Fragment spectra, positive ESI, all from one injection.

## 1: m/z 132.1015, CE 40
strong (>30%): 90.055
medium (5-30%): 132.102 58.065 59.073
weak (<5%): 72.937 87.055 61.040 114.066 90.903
Ion C6H14NO2+, likely [M+H]+ of C6H13NO2; structure open. The spectrum may be mixed. It comes off at 0.9 min.

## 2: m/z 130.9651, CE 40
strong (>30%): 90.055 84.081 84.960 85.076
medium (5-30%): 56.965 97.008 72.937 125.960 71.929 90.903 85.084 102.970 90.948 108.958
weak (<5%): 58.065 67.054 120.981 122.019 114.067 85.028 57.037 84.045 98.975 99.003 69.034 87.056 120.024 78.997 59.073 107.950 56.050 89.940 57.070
Neutral losses: CH2O2 to 84.960. The spectrum may be mixed. It comes off at 0.9 min.

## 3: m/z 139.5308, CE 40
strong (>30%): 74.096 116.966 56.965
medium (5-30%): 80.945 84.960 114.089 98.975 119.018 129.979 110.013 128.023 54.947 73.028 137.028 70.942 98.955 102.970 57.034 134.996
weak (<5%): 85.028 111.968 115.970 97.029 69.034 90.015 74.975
No annotation. The spectrum may be mixed. It comes off at 0.9 min.

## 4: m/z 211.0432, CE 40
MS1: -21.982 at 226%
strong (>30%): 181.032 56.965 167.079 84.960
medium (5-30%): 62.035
Reads as inorganic or metal-containing ion. A better scan would help confirm this. It comes off at 0.9 min.

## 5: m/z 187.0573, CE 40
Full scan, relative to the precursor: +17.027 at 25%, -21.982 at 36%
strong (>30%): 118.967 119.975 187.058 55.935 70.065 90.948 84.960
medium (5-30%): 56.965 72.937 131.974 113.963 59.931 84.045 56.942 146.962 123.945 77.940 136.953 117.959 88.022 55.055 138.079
No confident match or formula. It comes off at 0.9 min.

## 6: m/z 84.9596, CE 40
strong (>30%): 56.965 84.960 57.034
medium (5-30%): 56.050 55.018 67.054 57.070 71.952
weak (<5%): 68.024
Reads as inorganic or metal-containing ion. It comes off at 0.9 min.

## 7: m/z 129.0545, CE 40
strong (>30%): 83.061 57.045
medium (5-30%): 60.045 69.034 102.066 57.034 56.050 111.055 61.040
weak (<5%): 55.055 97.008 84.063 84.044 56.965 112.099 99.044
Ion formula probably C6H9O3+. Much of the strong signal is not assigned to this ion. The spectrum may be mixed. It comes off at 0.8 min.

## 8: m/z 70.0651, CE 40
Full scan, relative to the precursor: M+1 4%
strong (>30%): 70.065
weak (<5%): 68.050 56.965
The ion is C4H8N+. Possibly formed in the source. It comes off at 0.9 min.

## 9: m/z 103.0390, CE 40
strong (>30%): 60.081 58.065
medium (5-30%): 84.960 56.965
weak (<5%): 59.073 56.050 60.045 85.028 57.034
Ion formula probably C4H7O3+. A better scan would help confirm this. Much of the strong signal is not assigned to this ion. The spectrum may be mixed. It comes off at 0.8 min.

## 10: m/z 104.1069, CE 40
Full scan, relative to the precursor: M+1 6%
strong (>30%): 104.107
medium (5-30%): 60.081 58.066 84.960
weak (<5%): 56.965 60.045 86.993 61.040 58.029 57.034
[M]+ of C5H14NO; probably Choline, C[N+](C)(C)CCO or a near isomer. Class: Organonitrogen compounds. It comes off at 0.9 min.
Possible structures for C5H14NO [M]+ (probability): Choline, C[N+](C)(C)CCO, p=0.42; not listed, p=0.58

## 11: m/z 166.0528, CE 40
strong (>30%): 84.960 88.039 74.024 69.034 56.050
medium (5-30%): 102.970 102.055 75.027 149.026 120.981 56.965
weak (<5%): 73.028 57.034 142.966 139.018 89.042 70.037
The ion is C5H12NO3S+. Class: Carboxylic acids and derivatives. It comes off at 0.8 min.

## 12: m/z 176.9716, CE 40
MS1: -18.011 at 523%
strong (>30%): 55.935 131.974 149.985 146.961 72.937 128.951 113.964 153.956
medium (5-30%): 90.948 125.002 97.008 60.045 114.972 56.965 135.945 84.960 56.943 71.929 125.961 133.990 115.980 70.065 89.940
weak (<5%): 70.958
Reads as inorganic or metal-containing ion. It comes off at 0.9 min.

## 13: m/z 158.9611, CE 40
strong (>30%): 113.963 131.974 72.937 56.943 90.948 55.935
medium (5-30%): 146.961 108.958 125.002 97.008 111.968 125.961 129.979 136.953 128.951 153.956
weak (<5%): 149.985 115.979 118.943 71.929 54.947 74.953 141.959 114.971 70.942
Reads as inorganic or metal-containing ion. It comes off at 0.9 min.

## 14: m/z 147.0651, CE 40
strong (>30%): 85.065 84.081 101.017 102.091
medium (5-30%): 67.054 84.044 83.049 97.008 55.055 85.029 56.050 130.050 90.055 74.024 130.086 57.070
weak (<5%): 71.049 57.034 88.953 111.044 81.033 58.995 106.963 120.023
No confident match or formula. The spectrum may be mixed. It comes off at 0.9 min.

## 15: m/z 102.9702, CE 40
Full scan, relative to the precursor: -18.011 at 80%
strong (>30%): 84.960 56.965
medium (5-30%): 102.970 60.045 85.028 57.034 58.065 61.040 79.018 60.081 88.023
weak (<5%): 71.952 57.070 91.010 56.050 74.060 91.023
Reads as inorganic or metal-containing ion. A better scan would help confirm this. It comes off at 0.9 min.

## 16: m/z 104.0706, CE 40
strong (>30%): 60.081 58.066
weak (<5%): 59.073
Fragments: 60.081 C3H10N+, 58.066 C3H8N+. Ion C4H10NO2+, likely [M+H]+ of C4H9NO2; structure open. The spectrum may be mixed. It comes off at 0.8 min.

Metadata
Organism: Canis lupus familiaris
Mass spectrometer: Thermo Q Exactive Orbitrap
Material: serum
Sample: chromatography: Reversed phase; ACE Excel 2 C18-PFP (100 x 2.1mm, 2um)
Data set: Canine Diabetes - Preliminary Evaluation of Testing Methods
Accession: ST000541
